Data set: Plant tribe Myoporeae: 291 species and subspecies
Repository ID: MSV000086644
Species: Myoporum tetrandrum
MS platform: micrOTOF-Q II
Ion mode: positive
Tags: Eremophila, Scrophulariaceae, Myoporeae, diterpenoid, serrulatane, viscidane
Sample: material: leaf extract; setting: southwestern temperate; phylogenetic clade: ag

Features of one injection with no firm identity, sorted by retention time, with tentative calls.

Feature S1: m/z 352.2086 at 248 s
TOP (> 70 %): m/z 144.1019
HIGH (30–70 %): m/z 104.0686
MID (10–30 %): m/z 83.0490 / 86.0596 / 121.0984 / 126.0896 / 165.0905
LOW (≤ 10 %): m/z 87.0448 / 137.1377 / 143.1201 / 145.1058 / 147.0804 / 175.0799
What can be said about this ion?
Tentative composition C19H30NO5+.
Annotated peaks: 83.0490 C5H7O+; 86.0596 C4H8NO+; 87.0448 C4H7O2+; 104.0686 C4H10NO2+; 126.0896 C7H12NO+; 144.1019 C7H14NO2+; 147.0804 C10H11O+; 165.0905 C10H13O2+

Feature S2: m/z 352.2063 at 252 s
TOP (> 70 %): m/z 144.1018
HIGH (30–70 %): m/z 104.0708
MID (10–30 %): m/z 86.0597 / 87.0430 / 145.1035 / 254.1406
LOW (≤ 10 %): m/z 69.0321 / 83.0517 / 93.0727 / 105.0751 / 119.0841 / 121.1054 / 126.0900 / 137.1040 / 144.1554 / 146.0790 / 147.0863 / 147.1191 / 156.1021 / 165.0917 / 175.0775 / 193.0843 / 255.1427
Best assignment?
Tentative composition C19H30NO5+.
Annotated peaks: 86.0597 C4H8NO+; 87.0430 C4H7O2+; 104.0708 C4H10NO2+; 126.0900 C7H12NO+; 144.1018 C7H14NO2+; 165.0917 C10H13O2+; 193.0843 C11H13O3+; 254.1406 C13H20NO4+

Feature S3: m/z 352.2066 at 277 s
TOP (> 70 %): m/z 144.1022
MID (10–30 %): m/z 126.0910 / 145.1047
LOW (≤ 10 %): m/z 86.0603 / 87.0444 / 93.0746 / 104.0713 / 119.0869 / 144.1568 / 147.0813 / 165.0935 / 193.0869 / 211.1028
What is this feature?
Tentative composition C19H30NO5+.
Annotated peaks: 104.0713 C4H10NO2+; 119.0869 C9H11+; 126.0910 C7H12NO+; 144.1022 C7H14NO2+; 147.0813 C10H11O+

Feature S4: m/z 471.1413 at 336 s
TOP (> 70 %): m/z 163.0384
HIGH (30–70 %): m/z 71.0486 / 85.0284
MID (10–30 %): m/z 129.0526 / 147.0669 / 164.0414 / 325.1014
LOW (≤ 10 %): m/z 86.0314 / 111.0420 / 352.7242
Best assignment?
Reads as metal adduct ion.

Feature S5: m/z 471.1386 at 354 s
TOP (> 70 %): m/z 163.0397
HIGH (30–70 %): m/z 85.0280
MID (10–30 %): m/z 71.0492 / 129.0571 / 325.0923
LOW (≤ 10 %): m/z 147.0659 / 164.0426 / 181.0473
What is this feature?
Reads as metal adduct ion.

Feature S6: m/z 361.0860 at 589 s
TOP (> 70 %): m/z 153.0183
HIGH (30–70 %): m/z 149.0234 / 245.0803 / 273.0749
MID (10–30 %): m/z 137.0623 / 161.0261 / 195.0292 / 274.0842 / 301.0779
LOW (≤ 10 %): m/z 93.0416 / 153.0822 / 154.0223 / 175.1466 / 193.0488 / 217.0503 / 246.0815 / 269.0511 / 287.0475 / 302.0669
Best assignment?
Likely COc1ccc(C2Oc3cc(O)cc(O)c3C(=O)C2OC(C)=O)cc1O or a close isomer (C18H16O8, [M+H]+).
Annotated peaks: 149.0234 C8H5O3+; 153.0183 C7H5O4+; 193.0488 C10H9O4+; 195.0292 C9H7O5+; 217.0503 C12H9O4+; 245.0803 C14H13O4+; 273.0749 C15H13O5+
Candidates for C18H16O8 [M+H]+, with the chance of each: COc1ccc(C2Oc3cc(O)cc(O)c3C(=O)C2OC(C)=O)cc1O 0.25; COc1cc(C2Oc3cc(O)cc(O)c3C(=O)C2OC(C)=O)ccc1O 0.15; none of these 0.60

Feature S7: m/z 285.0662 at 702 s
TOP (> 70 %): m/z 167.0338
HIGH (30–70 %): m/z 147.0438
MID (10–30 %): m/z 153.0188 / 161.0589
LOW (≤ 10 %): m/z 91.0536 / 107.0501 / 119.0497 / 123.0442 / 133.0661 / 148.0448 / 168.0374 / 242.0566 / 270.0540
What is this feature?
Likely calcium adduct ion: CaC11H17O6+.

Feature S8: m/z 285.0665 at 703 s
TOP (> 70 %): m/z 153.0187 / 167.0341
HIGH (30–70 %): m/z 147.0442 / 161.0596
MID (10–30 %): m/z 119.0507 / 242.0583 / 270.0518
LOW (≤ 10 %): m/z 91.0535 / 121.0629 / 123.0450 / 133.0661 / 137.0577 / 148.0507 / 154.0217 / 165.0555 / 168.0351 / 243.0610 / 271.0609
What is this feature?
Likely calcium adduct ion: CaC11H17O6+.

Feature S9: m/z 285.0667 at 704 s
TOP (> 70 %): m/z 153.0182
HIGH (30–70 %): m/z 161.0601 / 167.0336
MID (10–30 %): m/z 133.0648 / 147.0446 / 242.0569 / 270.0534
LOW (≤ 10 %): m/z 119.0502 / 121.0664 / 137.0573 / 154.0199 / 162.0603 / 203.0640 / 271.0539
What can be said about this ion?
Likely calcium adduct ion: CaC11H17O6+.

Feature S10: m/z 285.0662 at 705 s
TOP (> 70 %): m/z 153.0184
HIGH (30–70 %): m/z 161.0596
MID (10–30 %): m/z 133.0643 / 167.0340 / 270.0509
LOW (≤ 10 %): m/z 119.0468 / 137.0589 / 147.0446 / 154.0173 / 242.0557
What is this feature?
Likely calcium adduct ion: CaC11H17O6+.

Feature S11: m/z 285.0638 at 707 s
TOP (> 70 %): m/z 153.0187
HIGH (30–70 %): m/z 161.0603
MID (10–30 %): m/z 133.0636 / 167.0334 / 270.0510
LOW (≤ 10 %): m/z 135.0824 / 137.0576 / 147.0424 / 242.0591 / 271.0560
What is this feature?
Likely calcium adduct ion: CaC11H17O6+.

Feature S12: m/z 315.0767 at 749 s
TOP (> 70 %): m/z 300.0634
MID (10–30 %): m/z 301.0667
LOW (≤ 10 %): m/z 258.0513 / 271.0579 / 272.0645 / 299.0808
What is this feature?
Reads as metal adduct ion.

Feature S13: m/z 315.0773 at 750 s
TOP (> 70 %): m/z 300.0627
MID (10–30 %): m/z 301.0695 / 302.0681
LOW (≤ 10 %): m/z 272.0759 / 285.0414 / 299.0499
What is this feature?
Reads as metal adduct ion.

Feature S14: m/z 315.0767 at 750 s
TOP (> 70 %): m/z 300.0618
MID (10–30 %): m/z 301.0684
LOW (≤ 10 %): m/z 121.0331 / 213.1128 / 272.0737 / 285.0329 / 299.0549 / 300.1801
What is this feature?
Reads as metal adduct ion.

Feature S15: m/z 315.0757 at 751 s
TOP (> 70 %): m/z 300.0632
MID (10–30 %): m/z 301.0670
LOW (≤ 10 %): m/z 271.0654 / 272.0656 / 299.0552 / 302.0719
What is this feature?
Reads as metal adduct ion.

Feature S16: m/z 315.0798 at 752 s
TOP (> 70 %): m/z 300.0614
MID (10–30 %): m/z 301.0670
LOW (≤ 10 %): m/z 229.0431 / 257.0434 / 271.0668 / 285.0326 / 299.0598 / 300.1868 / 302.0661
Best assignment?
Reads as metal adduct ion.

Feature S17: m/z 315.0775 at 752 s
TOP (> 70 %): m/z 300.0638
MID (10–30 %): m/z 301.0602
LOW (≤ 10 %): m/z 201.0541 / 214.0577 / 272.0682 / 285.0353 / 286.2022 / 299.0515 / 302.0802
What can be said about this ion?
Reads as metal adduct ion.
